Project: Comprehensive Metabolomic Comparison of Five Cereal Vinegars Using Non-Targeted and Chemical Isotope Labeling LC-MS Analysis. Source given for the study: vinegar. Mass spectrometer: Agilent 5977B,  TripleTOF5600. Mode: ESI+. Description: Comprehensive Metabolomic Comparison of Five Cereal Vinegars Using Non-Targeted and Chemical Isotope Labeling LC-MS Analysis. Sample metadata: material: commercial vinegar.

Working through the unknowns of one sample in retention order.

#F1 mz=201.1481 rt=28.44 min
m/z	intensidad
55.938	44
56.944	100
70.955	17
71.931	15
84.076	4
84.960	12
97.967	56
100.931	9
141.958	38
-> Likely inorganic or metal-containing ion. Estimated probability 0.80.

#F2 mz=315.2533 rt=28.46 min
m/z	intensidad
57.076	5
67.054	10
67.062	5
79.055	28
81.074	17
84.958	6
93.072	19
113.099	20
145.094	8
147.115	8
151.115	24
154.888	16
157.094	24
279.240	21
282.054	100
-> Ion formula probably C18H35O4+. This scan alone may not settle the call.

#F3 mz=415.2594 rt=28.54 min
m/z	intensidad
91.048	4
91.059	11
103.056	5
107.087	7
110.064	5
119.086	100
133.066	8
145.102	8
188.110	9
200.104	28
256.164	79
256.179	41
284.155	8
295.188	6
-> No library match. Formula: undetermined. Low-mass fragments fit 145.102 C11H13+, 119.086 C9H11+.

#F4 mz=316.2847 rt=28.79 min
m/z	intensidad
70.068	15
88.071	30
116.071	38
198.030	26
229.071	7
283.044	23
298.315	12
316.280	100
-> Composition C18H38NO3+; not identified further.

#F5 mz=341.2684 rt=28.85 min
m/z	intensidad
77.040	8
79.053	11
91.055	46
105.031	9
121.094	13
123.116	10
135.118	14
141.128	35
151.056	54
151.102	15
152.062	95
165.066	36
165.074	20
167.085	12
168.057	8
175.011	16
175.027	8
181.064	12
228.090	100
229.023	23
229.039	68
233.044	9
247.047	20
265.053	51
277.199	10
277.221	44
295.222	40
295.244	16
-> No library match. Formula: undetermined. Low-mass fragments fit 135.118 C10H15+, 91.055 C7H7+. Often a marker: 91.055 (benzyl or tropylium); isomers are possible.

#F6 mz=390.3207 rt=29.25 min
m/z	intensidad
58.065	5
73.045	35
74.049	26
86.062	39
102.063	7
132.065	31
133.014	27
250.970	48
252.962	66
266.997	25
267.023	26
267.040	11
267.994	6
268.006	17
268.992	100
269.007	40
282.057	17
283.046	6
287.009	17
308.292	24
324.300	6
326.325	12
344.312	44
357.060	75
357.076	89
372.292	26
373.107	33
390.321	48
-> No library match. Formula: undetermined. Low-mass fragments fit 132.065 C5H10NO3+, 58.065 C3H8N+.

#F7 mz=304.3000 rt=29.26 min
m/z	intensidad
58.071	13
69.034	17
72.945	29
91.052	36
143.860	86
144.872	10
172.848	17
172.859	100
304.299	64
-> Composition C21H38N+; not identified further. This scan alone may not settle the call. Some main peaks are unassigned, so the spectrum may be mixed.

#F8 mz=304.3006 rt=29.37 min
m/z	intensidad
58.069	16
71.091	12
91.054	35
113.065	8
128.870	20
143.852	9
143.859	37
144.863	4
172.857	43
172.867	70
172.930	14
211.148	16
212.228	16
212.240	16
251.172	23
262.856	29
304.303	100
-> Composition C21H38N+; not identified further. This scan alone may not settle the call. Some main peaks are unassigned, so the spectrum may be mixed.

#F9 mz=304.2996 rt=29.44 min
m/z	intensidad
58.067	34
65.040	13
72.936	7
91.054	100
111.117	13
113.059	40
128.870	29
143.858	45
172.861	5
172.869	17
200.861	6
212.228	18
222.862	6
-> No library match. Formula: undetermined. Low-mass fragments fit 111.117 C8H15+, 91.054 C7H7+. Often a marker: 91.054 (benzyl or tropylium); isomers are possible.

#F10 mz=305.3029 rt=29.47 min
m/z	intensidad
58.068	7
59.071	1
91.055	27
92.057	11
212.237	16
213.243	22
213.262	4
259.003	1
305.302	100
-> Composition C21H38N+; not identified further. What was isolated is the M+1 isotope of that ion.

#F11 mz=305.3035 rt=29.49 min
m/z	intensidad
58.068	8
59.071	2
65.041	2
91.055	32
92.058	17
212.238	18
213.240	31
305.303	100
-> Composition C21H38N+; not identified further. What was isolated is the M+1 isotope of that ion.

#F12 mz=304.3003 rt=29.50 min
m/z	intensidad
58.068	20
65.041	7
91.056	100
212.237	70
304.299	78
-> Composition C21H38N+; not identified further. This scan alone may not settle the call.

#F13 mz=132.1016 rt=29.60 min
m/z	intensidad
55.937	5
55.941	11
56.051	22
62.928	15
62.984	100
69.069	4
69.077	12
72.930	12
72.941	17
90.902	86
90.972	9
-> Composition C6H14NO2+; not identified further. This scan alone may not settle the call. Some main peaks are unassigned, so the spectrum may be mixed.

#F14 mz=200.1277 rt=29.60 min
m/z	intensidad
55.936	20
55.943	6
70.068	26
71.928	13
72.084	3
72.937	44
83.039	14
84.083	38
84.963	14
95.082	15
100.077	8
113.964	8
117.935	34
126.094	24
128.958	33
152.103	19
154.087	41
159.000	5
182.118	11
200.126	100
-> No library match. Formula: undetermined. Neutral losses: H2O to 182.118, C2H6O to 154.087. Low-mass fragments fit 100.077 C5H10NO+.

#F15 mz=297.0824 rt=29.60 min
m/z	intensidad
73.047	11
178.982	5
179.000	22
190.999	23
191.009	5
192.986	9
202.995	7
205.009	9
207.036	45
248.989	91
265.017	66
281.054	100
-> Likely siloxane background ion. Estimated probability 0.95.
